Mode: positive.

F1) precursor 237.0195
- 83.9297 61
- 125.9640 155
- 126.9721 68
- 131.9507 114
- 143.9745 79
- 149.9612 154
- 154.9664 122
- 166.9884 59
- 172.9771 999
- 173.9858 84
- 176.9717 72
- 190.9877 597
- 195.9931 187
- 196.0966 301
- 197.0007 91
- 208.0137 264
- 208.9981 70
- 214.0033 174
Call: Probably not a sample metabolite as such: iron adduct ion, FeC8H11N3O2+. This scan alone may not settle the call. Eluted at 12.4 min.

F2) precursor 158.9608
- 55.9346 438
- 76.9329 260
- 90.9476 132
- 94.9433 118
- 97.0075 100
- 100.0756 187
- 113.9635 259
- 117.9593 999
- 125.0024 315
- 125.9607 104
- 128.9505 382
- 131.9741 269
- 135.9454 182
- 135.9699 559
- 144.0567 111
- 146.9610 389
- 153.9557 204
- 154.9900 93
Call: Reads as inorganic or metal-containing ion. Eluted at 12.3 min.

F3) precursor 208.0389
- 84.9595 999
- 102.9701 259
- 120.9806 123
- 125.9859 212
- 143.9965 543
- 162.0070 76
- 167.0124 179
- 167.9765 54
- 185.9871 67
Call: Probably not a sample metabolite as such: calcium adduct ion, CaC7H10N3O2+. Eluted at 12.4 min.

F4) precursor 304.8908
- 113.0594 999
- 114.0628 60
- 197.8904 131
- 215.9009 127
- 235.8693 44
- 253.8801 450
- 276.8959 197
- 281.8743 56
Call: Reads as inorganic or metal-containing ion. Eluted at 12.4 min.

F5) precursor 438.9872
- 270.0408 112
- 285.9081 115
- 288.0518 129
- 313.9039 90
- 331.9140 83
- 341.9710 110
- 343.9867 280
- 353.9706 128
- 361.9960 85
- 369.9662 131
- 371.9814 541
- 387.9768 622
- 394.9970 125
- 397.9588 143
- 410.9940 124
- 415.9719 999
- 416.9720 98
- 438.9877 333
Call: Reads as inorganic or metal-containing ion. Eluted at 12.4 min.

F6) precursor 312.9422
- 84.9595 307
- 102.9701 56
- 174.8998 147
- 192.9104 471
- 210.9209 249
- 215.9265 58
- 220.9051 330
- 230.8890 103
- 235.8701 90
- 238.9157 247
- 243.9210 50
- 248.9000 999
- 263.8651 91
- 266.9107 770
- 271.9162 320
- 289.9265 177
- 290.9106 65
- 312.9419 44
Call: Reads as inorganic or metal-containing ion. Eluted at 12.4 min.

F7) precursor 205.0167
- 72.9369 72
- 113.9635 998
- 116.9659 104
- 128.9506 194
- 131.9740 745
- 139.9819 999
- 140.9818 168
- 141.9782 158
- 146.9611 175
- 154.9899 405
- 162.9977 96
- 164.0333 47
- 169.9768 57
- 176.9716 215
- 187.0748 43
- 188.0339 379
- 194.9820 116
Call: Reads as inorganic or metal-containing ion. Eluted at 12.4 min.

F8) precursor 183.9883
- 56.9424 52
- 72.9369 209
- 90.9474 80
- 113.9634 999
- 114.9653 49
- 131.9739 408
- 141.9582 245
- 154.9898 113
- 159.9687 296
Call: Reads as inorganic or metal-containing ion. Eluted at 12.4 min.

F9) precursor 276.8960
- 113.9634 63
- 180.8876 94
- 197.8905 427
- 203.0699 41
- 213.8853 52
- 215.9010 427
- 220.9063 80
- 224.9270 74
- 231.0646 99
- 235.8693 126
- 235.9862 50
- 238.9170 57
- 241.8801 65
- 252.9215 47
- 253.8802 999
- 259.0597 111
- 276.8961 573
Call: Reads as inorganic or metal-containing ion. Eluted at 12.4 min.

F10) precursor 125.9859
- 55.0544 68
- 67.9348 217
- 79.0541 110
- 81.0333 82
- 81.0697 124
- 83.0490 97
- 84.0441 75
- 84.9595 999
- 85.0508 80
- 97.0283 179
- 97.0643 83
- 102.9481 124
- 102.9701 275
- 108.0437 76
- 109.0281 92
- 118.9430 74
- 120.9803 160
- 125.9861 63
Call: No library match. Formula: undetermined. Eluted at 12.4 min.

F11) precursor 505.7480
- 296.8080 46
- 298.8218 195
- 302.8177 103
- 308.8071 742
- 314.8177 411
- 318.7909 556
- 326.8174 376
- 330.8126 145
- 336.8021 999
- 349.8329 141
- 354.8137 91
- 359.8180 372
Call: Reads as inorganic or metal-containing ion. Eluted at 12.3 min.

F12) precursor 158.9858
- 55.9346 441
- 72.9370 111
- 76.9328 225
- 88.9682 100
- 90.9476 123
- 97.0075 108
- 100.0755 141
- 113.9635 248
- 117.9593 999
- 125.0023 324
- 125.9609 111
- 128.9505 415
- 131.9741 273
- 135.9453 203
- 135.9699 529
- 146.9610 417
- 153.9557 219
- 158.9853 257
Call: Reads as inorganic or metal-containing ion. Eluted at 12.4 min.

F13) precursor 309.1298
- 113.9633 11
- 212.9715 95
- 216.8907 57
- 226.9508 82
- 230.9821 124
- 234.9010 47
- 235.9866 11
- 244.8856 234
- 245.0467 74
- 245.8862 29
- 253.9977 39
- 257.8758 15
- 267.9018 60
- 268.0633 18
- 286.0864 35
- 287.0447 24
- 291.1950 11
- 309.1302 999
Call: Tentative composition C14H22NaO6+. Another ion of the same compound would help confirm this. Eluted at 12.4 min.

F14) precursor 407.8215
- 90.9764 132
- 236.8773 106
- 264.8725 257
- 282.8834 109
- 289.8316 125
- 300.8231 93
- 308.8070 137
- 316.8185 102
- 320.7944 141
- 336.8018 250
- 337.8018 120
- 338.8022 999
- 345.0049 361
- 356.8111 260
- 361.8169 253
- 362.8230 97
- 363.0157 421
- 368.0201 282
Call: Reads as inorganic or metal-containing ion. Eluted at 12.4 min.

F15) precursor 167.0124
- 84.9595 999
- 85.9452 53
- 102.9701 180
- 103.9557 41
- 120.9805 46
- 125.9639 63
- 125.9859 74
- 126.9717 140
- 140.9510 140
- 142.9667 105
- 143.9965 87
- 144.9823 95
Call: Reads as inorganic or metal-containing ion. Eluted at 12.4 min.

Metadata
Organism: Alternaria
Mass spectrometer: Q Exactive
Study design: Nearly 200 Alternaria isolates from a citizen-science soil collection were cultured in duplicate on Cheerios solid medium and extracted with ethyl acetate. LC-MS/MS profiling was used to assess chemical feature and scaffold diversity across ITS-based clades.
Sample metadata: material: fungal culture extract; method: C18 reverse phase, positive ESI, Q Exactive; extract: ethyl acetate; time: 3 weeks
Title: Chemical and Genetic Fungal Diversity
